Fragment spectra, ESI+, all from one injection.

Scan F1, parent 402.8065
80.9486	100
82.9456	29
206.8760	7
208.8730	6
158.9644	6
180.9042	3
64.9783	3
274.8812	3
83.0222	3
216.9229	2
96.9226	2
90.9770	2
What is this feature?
Likely inorganic or metal-containing ion. tR 0.7 min.

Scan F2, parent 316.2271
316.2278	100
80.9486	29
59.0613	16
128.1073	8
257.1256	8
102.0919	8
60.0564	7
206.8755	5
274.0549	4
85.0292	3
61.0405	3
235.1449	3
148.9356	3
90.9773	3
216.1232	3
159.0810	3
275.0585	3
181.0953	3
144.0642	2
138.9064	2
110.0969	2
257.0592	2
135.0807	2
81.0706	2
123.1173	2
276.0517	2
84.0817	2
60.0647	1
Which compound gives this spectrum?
Low-mass fragments fit 128.1073 C7H14NO+, 123.1173 C9H15+, 110.0969 C7H12N+, 102.0919 C5H12NO+, 85.0292 C4H5O2+, 84.0817 C5H10N+, 81.0706 C6H9+, 59.0613 C2H7N2+. tR 0.8 min.

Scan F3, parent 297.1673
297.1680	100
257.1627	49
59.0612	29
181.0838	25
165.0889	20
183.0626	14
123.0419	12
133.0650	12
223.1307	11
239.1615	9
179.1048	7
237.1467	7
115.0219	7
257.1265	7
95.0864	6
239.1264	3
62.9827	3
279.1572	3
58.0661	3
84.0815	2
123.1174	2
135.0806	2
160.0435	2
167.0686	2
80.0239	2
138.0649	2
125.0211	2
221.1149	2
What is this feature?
Precursor loses C2H4O2 to 237.1467. Tentative formulas, best first: C12H21N6O3+ (score 0.76, explains 75%). If right, neutral C12H20N6O3, [M+H]+. Under C12H21N6O3+: peaks explained: 279.1572 C12H19N6O2+, 257.1627 C11H21N4O3+, 239.1264 C9H15N6O2+, 237.1467 C10H17N6O+, 223.1307 C9H15N6O+, 181.0838 C6H9N6O+, 179.1048 C7H11N6+, 165.0889 C6H9N6+, 95.0864 C7H11+, 84.0815 C5H10N+, 80.0239 C3H2N3+, 59.0612 C2H7N2+, 58.0661 C3H8N+. tR 0.9 min.

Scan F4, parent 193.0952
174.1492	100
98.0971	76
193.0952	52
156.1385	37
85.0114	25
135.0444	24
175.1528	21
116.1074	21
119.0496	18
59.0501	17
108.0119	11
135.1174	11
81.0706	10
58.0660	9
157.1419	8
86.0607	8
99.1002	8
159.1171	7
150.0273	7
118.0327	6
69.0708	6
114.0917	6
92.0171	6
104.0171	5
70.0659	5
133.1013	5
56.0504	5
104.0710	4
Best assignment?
Low-mass fragments fit 116.1074 C6H14NO+, 114.0917 C6H12NO+, 98.0971 C6H12N+, 86.0607 C4H8NO+, 81.0706 C6H9+, 69.0708 C5H9+, 59.0501 C3H7O+, 58.0660 C3H8N+. tR 0.9 min.

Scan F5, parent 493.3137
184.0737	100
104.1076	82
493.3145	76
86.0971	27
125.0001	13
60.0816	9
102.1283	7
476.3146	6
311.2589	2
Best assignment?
Low-mass fragments fit 104.1076 C5H14NO+, 102.1283 C6H16N+, 86.0971 C5H12N+, 60.0816 C3H10N+. tR 1.3 min.

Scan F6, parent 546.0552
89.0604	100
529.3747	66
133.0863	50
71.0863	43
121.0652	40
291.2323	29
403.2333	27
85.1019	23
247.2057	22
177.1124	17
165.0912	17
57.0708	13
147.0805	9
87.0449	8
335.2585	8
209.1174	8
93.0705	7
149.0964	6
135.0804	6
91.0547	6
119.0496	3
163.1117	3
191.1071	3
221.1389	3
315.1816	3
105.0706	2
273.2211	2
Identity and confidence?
Low-mass fragments fit 133.0863 C6H13O3+, 121.0652 C8H9O+, 93.0705 C7H9+, 91.0547 C7H7+, 89.0604 C4H9O2+, 87.0449 C4H7O2+, 85.1019 C6H13+, 71.0863 C5H11+, 57.0708 C4H9+. tR 1.5 min.

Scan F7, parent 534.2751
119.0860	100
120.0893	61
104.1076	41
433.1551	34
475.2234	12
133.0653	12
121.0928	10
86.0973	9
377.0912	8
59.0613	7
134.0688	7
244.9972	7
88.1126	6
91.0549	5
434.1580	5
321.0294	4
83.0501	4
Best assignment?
Low-mass fragments fit 119.0860 C9H11+, 104.1076 C5H14NO+, 88.1126 C5H14N+, 86.0973 C5H12N+. tR 1.7 min.

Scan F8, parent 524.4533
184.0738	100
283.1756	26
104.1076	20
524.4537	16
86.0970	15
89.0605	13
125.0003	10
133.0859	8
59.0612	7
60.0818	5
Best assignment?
Low-mass fragments fit 104.1076 C5H14NO+, 89.0605 C4H9O2+, 86.0970 C5H12N+, 59.0612 C2H7N2+. tR 2.3 min.

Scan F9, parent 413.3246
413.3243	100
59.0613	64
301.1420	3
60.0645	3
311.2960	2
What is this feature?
The ion is C22H46NaO5+. This ion alone may not settle the call. tR 2.4 min.

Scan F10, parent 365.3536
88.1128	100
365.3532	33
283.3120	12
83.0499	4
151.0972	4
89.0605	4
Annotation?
Tentative formulas, best first: C23H45N2O+ (score 0.84, explains 61%). If right, neutral C23H44N2O, [M+H]+. Under C23H45N2O+: main product ions: 283.3120 C18H39N2+, 88.1128 C5H14N+, 83.0499 C5H7O+. tR 2.7 min.

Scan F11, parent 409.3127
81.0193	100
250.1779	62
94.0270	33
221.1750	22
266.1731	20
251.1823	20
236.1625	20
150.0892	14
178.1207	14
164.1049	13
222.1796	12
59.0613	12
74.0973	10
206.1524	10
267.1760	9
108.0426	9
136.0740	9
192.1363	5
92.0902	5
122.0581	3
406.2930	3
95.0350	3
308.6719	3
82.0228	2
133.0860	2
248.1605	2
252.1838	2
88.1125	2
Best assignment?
Low-mass fragments fit 74.0973 C4H12N+, 59.0613 C2H7N2+. tR 2.7 min.

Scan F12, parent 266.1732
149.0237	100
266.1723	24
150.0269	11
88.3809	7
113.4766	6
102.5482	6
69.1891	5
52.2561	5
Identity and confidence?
The ion is C13H25NNaO3+. This ion alone may not settle the call. Much of the strong signal is not assigned to this ion. tR 2.7 min.

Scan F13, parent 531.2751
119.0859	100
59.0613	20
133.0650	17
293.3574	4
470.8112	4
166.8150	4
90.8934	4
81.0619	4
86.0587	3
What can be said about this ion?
Low-mass fragments fit 119.0859 C9H11+, 59.0613 C2H7N2+. tR 2.8 min.

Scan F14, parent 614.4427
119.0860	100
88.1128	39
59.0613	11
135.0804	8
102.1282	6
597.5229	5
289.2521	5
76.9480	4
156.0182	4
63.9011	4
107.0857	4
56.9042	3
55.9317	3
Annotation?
Low-mass fragments fit 119.0860 C9H11+, 102.1282 C6H16N+, 88.1128 C5H14N+. tR 2.9 min.

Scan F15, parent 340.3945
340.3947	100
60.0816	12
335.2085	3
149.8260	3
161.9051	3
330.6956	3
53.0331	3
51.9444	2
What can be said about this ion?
The ion is C23H50N+. This scan alone may not settle the call. tR 3.1 min.

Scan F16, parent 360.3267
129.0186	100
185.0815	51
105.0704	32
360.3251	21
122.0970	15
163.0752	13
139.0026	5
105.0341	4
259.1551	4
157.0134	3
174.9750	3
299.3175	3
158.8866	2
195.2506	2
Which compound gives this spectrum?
The ion is C24H42NO+. Much of the strong signal is not assigned to this ion. tR 3.7 min.

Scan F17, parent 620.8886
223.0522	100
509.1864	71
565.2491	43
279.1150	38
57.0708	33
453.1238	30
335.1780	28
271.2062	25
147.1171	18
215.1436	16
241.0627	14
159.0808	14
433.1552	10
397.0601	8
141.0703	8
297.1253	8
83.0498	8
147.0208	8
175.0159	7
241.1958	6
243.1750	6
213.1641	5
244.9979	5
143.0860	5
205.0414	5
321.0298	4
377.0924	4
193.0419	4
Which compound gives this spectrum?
Low-mass fragments fit 147.1171 C11H15+, 143.0860 C11H11+, 141.0703 C11H9+, 83.0498 C5H7O+, 57.0708 C4H9+. tR 3.9 min.

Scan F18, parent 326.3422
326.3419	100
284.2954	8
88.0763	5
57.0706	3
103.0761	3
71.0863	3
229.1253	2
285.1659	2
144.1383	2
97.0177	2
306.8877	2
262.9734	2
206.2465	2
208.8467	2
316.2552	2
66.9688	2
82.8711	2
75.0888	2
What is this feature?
The ion is C21H44NO+. tR 4.3 min.

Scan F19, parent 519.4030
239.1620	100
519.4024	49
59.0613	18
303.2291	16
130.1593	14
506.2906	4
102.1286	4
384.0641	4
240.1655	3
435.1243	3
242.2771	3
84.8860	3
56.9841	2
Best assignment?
Low-mass fragments fit 130.1593 C8H20N+, 59.0613 C2H7N2+. tR 4.7 min.

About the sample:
Organism: Homo sapiens
Study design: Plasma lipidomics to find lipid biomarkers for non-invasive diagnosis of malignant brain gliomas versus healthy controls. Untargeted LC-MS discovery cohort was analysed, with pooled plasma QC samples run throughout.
Method: positive mode (ESI+)
Extract: chloroform/methanol (2:1)
Material: plasma
Dataset: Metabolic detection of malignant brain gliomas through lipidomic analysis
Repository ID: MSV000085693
